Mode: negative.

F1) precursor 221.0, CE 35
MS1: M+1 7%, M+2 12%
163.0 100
Best ion formula, uncertain: C8H5Cl2O3-. The selected precursor is its M+2 isotope peak. Observed at 2952 s.

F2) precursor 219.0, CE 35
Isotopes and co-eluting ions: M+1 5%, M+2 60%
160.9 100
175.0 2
Best ion formula, uncertain: C8H5Cl2O3-. Observed at 2953 s.

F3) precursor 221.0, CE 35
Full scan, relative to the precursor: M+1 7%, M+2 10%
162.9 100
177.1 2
Tentatively 2,4-Dichlorophenoxyacetic acid, O=C(O)COc1ccc(Cl)cc1Cl (C8H6Cl2O3, [M-H]-). Class: Benzene and substituted derivatives. The selected precursor is its M+2 isotope peak. Observed at 2953 s.

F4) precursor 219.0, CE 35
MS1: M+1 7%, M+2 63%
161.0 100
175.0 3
The ion is C8H5Cl2O3-. Observed at 2954 s.

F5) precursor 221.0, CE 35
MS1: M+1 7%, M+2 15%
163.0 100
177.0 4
The ion is C8H5Cl2O3-. The selected precursor is its M+2 isotope peak. Observed at 2955 s.

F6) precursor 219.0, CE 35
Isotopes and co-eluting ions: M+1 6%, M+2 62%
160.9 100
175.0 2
The ion is C8H5Cl2O3-. A better scan would help confirm this. Observed at 2956 s.

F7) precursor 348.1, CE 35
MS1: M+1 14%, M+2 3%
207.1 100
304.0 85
Tentatively Ampicillin, CC1(C)SC2C(NC(=O)C(N)c3ccccc3)C(=O)N2C1C(=O)O or a related isomer (C16H19N3O4S, [M-H]-). A better scan would help confirm this. Observed at 2957 s.
Ranked candidates for C16H19N3O4S [M-H]-: Ampicillin, CC1(C)SC2C(NC(=O)C(N)c3ccccc3)C(=O)N2C1C(=O)O 68% | Penicillin T, CC1(C)SC2C(NC(=O)Cc3ccc(N)cc3)C(=O)N2C1C(=O)O 3% | not listed 29%

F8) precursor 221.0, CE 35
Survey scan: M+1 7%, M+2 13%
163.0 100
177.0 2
The ion is C8H5Cl2O3-. The selected precursor is its M+2 isotope peak. Observed at 2957 s.

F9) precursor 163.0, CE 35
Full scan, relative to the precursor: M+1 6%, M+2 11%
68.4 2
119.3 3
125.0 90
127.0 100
Reads as inorganic or metal-containing ion. A better scan would help confirm this. Observed at 2957 s.

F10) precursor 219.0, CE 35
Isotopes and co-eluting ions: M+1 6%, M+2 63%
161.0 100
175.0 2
Best ion formula, uncertain: C8H5Cl2O3-. Observed at 2958 s.

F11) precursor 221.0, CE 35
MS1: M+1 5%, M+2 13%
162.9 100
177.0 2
Tentatively 2,4-Dichlorophenoxyacetic acid, O=C(O)COc1ccc(Cl)cc1Cl (C8H6Cl2O3, [M-H]-). Class: Benzene and substituted derivatives. The selected precursor is its M+2 isotope peak. Observed at 2959 s.

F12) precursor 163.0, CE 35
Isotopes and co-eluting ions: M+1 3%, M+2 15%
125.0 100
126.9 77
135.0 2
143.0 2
Reads as inorganic or metal-containing ion. A better scan would help confirm this. Observed at 2959 s.

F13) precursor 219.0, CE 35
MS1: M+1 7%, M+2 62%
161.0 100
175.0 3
Tentatively 2,4-Dichlorophenoxyacetic acid, O=C(O)COc1ccc(Cl)cc1Cl (C8H6Cl2O3, [M-H]-). Class: Benzene and substituted derivatives. Observed at 2960 s.
Ranked candidates for C8H6Cl2O3 [M-H]-: 2,4-Dichlorophenoxyacetic acid, O=C(O)COc1ccc(Cl)cc1Cl 65% | not listed 35%

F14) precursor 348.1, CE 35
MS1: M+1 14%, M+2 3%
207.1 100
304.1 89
Tentatively Ampicillin, CC1(C)SC2C(NC(=O)C(N)c3ccccc3)C(=O)N2C1C(=O)O or a related isomer (C16H19N3O4S, [M-H]-). A better scan would help confirm this. Observed at 2960 s.
Ranked candidates for C16H19N3O4S [M-H]-: Ampicillin, CC1(C)SC2C(NC(=O)C(N)c3ccccc3)C(=O)N2C1C(=O)O 68% | Penicillin T, CC1(C)SC2C(NC(=O)Cc3ccc(N)cc3)C(=O)N2C1C(=O)O 3% | not listed 29%

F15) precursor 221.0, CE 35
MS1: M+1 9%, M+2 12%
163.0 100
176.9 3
Best ion formula, uncertain: C8H5Cl2O3-. The selected precursor is its M+2 isotope peak. Observed at 2960 s.

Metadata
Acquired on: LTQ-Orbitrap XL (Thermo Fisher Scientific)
Sample metadata: a blank or control run
Project: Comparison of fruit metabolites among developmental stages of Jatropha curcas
